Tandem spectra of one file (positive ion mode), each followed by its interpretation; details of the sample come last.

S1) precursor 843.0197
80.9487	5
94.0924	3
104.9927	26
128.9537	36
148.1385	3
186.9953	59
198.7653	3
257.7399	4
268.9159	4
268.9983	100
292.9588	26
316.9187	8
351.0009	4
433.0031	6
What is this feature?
Likely salt cluster ion: C20H30O20Na11+. RT = 21 s

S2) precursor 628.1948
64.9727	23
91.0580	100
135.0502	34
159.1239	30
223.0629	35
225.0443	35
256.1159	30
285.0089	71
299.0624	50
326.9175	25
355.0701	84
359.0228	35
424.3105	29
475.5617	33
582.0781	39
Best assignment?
Likely siloxane background ion. RT = 254 s

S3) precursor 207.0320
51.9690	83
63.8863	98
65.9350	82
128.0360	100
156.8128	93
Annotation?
Likely inorganic or metal-containing ion. RT = 144 s

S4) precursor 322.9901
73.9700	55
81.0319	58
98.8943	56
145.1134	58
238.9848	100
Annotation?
Likely inorganic or metal-containing ion. RT = 194 s

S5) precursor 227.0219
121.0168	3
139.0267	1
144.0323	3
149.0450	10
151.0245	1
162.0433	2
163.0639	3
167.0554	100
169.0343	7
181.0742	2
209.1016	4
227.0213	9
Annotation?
Likely siloxane background ion. RT = 72 s

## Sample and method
Sample origin: Homo sapiens
MS platform: Thermo Scientific Q Exactive Orbitrap
Sample: method: lipidomics positive mode; treatment: intracerebroventricular transplantation of allogeneic neural stem cells; clinical group: secondary progressive multiple sclerosis; time: 1 month after transplantation; material: cerebrospinal fluid; time group: FU1
Study: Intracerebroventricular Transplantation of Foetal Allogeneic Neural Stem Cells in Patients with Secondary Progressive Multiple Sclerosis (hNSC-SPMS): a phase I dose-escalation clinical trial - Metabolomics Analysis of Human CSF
